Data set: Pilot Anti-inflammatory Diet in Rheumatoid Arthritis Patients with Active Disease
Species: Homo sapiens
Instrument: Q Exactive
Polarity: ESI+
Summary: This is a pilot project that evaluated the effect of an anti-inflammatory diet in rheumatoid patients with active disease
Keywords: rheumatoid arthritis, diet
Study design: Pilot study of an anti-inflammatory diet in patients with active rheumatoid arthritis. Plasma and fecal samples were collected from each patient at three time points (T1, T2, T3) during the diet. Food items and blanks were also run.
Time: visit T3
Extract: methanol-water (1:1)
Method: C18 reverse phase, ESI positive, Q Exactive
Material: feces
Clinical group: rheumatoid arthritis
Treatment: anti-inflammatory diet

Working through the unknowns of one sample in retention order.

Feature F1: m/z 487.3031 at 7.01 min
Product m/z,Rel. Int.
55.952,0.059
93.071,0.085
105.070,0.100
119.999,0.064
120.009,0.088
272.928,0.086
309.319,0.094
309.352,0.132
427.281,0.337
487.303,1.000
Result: Best ion formula, uncertain: C27H44NaO6+.

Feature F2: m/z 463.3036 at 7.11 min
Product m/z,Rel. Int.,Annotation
67.055,0.064,C5H7+
81.071,0.052,C6H9+
95.086,0.125,C7H11+
309.336,0.095,
309.366,0.066,
403.281,0.208,C23H40NaO4+ (C2H4O2 lost)
435.822,0.051,
463.301,1.000,precursor
Result: Best ion formula, uncertain: C25H44NaO6+.

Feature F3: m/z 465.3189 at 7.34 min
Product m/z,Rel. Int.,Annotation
67.055,0.063,C5H7+
69.071,0.022,C5H9+
81.071,0.137,C6H9+
83.086,0.036,C6H11+
95.086,0.084,C7H11+
97.102,0.054,C7H13+
109.102,0.052,C8H13+
111.117,0.028,C8H15+
123.117,0.033,C9H15+
137.133,0.027,C10H17+
159.841,0.030,
185.134,0.030,
280.024,0.029,
287.118,0.034,
405.295,0.272,
465.318,1.000,precursor
Result: C25H46NaO6+; most likely C25H46O6 as [M+Na]+. No structure assigned.
Ranked candidates for C25H46O6 [M+Na]+: 9% CCCCCCCCCCCCCCCCC(OC(C)=O)C(COC(C)=O)OC(C)=O (in silico); 91% other

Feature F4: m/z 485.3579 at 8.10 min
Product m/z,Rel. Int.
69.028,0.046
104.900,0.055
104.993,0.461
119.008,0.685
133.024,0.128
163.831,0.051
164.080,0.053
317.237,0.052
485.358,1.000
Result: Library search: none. Tentative formulas, best first: C28H54O2PS+ (score 0.15, explains 62%).
